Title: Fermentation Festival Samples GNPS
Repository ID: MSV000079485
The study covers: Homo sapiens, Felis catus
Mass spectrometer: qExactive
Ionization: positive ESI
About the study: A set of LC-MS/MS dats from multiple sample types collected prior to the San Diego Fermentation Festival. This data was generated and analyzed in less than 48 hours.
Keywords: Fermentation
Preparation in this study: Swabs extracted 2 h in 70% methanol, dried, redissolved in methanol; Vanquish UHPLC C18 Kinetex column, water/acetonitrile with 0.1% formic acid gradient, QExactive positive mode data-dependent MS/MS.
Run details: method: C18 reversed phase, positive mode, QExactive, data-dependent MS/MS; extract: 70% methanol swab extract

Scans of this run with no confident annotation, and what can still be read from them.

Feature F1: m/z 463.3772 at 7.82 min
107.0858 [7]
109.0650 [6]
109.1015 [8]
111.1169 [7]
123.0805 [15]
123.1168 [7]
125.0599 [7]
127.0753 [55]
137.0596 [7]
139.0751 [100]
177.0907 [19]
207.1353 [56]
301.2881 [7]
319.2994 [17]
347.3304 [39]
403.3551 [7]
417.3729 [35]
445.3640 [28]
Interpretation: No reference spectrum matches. No confident formula. By mass alone: 127.0753 C7H11O2+, 125.0599 C7H9O2+, 123.1168 C9H15+, 123.0805 C8H11O+, 111.1169 C8H15+, 109.1015 C8H13+, 109.0650 C7H9O+, 107.0858 C8H11+.

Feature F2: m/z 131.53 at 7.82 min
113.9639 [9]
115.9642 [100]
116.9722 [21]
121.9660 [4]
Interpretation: Reads as inorganic or metal-containing ion.

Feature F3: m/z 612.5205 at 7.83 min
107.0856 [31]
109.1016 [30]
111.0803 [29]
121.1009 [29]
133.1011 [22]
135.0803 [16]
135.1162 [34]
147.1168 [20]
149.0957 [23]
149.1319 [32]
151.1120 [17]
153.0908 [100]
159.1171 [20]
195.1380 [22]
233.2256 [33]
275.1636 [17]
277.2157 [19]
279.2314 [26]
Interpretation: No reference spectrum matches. No confident formula. By mass alone: 159.1171 C12H15+, 151.1120 C10H15O+, 149.1319 C11H17+, 149.0957 C10H13O+, 147.1168 C11H15+, 135.1162 C10H15+, 135.0803 C9H11O+, 133.1011 C10H13+, 111.0803 C7H11O+, 109.1016 C8H13+, 107.0856 C8H11+.

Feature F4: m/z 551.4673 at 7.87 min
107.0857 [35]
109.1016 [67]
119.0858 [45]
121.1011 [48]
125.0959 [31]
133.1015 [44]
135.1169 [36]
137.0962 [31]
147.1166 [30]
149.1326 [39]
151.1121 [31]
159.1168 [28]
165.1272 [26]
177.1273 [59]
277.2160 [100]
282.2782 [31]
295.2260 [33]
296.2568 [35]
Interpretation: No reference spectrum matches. No confident formula. By mass alone: 165.1272 C11H17O+, 159.1168 C12H15+, 151.1121 C10H15O+, 149.1326 C11H17+, 147.1166 C11H15+, 137.0962 C9H13O+, 135.1169 C10H15+, 133.1015 C10H13+, 125.0959 C8H13O+, 119.0858 C9H11+, 109.1016 C8H13+, 107.0857 C8H11+.

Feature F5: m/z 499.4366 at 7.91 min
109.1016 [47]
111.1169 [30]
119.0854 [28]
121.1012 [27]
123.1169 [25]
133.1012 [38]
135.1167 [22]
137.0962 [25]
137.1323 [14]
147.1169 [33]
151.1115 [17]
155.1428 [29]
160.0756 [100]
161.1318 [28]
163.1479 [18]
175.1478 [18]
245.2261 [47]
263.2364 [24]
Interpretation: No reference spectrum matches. No confident formula. By mass alone: 163.1479 C12H19+, 161.1318 C12H17+, 155.1428 C10H19O+, 151.1115 C10H15O+, 147.1169 C11H15+, 137.1323 C10H17+, 137.0962 C9H13O+, 135.1167 C10H15+, 133.1012 C10H13+, 123.1169 C9H15+, 119.0854 C9H11+, 111.1169 C8H15+, 109.1016 C8H13+.

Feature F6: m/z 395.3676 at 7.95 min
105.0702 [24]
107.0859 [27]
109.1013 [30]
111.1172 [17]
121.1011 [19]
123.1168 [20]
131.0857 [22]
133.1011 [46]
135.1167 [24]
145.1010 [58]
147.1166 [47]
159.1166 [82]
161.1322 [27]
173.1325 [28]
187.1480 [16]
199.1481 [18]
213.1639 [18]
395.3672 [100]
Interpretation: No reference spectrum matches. No confident formula. By mass alone: 173.1325 C13H17+, 161.1322 C12H17+, 159.1166 C12H15+, 147.1166 C11H15+, 145.1010 C11H13+, 135.1167 C10H15+, 133.1011 C10H13+, 131.0857 C10H11+, 123.1168 C9H15+, 111.1172 C8H15+, 109.1013 C8H13+, 107.0859 C8H11+, 105.0702 C8H9+.

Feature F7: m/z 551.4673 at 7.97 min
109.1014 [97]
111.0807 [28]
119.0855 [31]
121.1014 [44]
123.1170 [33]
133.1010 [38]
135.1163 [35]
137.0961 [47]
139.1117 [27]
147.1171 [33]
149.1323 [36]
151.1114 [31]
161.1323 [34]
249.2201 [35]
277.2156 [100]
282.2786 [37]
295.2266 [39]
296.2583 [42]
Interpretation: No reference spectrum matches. No confident formula. By mass alone: 161.1323 C12H17+, 151.1114 C10H15O+, 149.1323 C11H17+, 147.1171 C11H15+, 139.1117 C9H15O+, 137.0961 C9H13O+, 135.1163 C10H15+, 133.1010 C10H13+, 123.1170 C9H15+, 119.0855 C9H11+, 111.0807 C7H11O+, 109.1014 C8H13+.

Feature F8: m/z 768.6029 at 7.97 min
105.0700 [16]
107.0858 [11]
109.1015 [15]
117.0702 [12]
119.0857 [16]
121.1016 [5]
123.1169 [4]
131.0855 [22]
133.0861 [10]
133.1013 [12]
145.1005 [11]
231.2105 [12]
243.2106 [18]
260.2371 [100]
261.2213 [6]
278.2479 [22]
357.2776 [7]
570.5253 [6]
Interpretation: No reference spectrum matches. No confident formula. By mass alone: 145.1005 C11H13+, 133.1013 C10H13+, 133.0861 C6H13O3+, 131.0855 C10H11+, 119.0857 C9H11+, 117.0702 C9H9+, 109.1015 C8H13+, 107.0858 C8H11+, 105.0700 C8H9+.

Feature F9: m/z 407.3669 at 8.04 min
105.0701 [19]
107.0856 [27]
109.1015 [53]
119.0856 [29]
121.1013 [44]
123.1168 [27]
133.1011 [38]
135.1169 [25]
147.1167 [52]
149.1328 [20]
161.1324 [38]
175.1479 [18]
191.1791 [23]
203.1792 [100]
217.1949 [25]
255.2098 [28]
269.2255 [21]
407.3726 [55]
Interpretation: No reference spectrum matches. No confident formula. By mass alone: 161.1324 C12H17+, 149.1328 C11H17+, 147.1167 C11H15+, 135.1169 C10H15+, 133.1011 C10H13+, 123.1168 C9H15+, 119.0856 C9H11+, 109.1015 C8H13+, 107.0856 C8H11+, 105.0701 C8H9+.

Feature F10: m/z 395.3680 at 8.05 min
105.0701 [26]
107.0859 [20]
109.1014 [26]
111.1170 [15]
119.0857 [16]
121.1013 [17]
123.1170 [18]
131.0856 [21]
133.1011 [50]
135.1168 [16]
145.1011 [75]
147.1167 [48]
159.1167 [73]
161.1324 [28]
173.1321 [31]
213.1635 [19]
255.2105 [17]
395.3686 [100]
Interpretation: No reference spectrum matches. No confident formula. By mass alone: 173.1321 C13H17+, 161.1324 C12H17+, 159.1167 C12H15+, 147.1167 C11H15+, 145.1011 C11H13+, 135.1168 C10H15+, 133.1011 C10H13+, 131.0856 C10H11+, 123.1170 C9H15+, 119.0857 C9H11+, 111.1170 C8H15+, 109.1014 C8H13+, 107.0859 C8H11+, 105.0701 C8H9+.

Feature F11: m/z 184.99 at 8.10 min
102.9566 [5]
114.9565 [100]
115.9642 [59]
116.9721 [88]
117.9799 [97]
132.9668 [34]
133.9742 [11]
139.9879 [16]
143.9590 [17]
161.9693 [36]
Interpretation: Reads as inorganic or metal-containing ion.

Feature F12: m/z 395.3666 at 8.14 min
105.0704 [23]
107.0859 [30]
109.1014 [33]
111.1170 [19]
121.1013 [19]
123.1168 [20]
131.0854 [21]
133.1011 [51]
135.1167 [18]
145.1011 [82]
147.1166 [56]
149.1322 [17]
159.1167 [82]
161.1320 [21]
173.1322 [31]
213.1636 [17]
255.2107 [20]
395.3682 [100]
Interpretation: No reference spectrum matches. No confident formula. By mass alone: 173.1322 C13H17+, 161.1320 C12H17+, 159.1167 C12H15+, 149.1322 C11H17+, 147.1166 C11H15+, 145.1011 C11H13+, 135.1167 C10H15+, 133.1011 C10H13+, 131.0854 C10H11+, 123.1168 C9H15+, 111.1170 C8H15+, 109.1014 C8H13+, 107.0859 C8H11+, 105.0704 C8H9+.

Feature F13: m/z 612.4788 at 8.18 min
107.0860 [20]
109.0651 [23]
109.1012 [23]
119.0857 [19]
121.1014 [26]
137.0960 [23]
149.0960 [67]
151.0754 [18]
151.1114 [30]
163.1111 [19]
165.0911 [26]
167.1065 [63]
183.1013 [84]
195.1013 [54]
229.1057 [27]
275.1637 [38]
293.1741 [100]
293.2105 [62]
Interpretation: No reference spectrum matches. No confident formula. By mass alone: 151.1114 C10H15O+, 149.0960 C10H13O+, 137.0960 C9H13O+, 119.0857 C9H11+, 109.1012 C8H13+, 109.0651 C7H9O+, 107.0860 C8H11+.

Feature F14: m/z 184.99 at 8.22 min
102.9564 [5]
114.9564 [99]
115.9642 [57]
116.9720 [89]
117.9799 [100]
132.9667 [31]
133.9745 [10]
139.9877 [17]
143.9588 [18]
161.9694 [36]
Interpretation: Reads as inorganic or metal-containing ion.

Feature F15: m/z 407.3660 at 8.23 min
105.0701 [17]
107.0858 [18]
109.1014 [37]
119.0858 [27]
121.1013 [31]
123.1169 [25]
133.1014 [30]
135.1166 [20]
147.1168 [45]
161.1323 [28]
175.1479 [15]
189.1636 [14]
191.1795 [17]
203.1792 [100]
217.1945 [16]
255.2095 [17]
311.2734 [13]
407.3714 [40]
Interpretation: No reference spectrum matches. No confident formula. By mass alone: 161.1323 C12H17+, 147.1168 C11H15+, 135.1166 C10H15+, 133.1014 C10H13+, 123.1169 C9H15+, 119.0858 C9H11+, 109.1014 C8H13+, 107.0858 C8H11+, 105.0701 C8H9+.

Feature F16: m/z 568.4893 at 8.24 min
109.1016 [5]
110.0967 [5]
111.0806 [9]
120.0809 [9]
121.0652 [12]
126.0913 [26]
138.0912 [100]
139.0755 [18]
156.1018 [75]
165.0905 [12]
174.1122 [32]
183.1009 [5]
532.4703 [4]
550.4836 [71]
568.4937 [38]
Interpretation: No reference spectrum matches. No confident formula. By mass alone: 156.1018 C8H14NO2+, 139.0755 C8H11O2+, 138.0912 C8H12NO+, 126.0913 C7H12NO+, 121.0652 C8H9O+, 120.0809 C8H10N+, 111.0806 C7H11O+, 110.0967 C7H12N+, 109.1016 C8H13+.

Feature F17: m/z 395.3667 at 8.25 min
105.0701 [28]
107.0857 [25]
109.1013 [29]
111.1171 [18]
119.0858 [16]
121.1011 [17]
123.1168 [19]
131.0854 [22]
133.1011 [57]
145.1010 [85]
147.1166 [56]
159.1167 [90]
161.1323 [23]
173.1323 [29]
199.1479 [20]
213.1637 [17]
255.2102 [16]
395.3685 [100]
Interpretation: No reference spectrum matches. No confident formula. By mass alone: 173.1323 C13H17+, 161.1323 C12H17+, 159.1167 C12H15+, 147.1166 C11H15+, 145.1010 C11H13+, 133.1011 C10H13+, 131.0854 C10H11+, 123.1168 C9H15+, 119.0858 C9H11+, 111.1171 C8H15+, 109.1013 C8H13+, 107.0857 C8H11+, 105.0701 C8H9+.

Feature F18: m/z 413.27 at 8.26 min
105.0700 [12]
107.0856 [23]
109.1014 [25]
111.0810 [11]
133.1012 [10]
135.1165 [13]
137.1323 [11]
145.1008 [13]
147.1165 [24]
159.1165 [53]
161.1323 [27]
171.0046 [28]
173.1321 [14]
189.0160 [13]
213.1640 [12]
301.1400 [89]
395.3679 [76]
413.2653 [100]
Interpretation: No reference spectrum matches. No confident formula. By mass alone: 173.1321 C13H17+, 161.1323 C12H17+, 159.1165 C12H15+, 147.1165 C11H15+, 145.1008 C11H13+, 137.1323 C10H17+, 135.1165 C10H15+, 133.1012 C10H13+, 111.0810 C7H11O+, 109.1014 C8H13+, 107.0856 C8H11+, 105.0700 C8H9+.

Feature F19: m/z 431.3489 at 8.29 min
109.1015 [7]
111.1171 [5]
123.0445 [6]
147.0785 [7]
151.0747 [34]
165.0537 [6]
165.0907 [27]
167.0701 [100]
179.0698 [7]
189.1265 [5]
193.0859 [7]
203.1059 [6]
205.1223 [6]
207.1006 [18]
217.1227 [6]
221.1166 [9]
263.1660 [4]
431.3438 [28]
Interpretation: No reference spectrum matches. No confident formula. By mass alone: 123.0445 C7H7O2+, 111.1171 C8H15+, 109.1015 C8H13+.

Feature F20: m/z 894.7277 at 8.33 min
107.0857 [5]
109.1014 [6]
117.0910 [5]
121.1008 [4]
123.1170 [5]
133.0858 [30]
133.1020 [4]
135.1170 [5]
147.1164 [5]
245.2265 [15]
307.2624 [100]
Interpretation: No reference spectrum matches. No confident formula. By mass alone: 133.0858 C6H13O3+, 123.1170 C9H15+, 117.0910 C6H13O2+, 109.1014 C8H13+, 107.0857 C8H11+. Commonly read as 133.0858 (polyethylene glycol unit), though other structures fit.

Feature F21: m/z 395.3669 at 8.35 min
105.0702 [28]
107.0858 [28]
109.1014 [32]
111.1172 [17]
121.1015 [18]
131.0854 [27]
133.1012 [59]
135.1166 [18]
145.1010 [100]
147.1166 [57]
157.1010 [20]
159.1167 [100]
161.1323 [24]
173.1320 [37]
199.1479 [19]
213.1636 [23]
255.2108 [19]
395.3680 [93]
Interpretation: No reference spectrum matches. No confident formula. By mass alone: 173.1320 C13H17+, 161.1323 C12H17+, 159.1167 C12H15+, 157.1010 C12H13+, 147.1166 C11H15+, 145.1010 C11H13+, 135.1166 C10H15+, 133.1012 C10H13+, 131.0854 C10H11+, 111.1172 C8H15+, 109.1014 C8H13+, 107.0858 C8H11+, 105.0702 C8H9+.

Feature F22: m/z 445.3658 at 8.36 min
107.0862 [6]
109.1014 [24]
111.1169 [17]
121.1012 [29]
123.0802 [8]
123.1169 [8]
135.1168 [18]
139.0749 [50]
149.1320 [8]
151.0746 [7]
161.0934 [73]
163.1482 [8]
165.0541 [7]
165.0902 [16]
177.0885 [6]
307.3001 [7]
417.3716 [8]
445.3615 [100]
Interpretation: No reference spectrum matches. No confident formula. By mass alone: 163.1482 C12H19+, 149.1320 C11H17+, 135.1168 C10H15+, 123.1169 C9H15+, 123.0802 C8H11O+, 111.1169 C8H15+, 109.1014 C8H13+.

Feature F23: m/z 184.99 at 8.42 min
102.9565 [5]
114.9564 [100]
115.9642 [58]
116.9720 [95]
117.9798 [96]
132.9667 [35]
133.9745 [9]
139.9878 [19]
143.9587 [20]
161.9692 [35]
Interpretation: Reads as inorganic or metal-containing ion.

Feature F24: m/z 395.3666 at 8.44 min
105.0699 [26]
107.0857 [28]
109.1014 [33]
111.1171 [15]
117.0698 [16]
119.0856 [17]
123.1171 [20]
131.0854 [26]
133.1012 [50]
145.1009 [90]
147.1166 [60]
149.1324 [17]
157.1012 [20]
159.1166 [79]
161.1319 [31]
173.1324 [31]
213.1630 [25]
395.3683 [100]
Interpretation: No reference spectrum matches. No confident formula. By mass alone: 173.1324 C13H17+, 161.1319 C12H17+, 159.1166 C12H15+, 157.1012 C12H13+, 149.1324 C11H17+, 147.1166 C11H15+, 145.1009 C11H13+, 133.1012 C10H13+, 131.0854 C10H11+, 123.1171 C9H15+, 119.0856 C9H11+, 117.0698 C9H9+, 111.1171 C8H15+, 109.1014 C8H13+, 107.0857 C8H11+, 105.0699 C8H9+.

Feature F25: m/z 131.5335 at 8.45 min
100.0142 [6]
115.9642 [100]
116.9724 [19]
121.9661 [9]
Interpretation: Reads as inorganic or metal-containing ion.
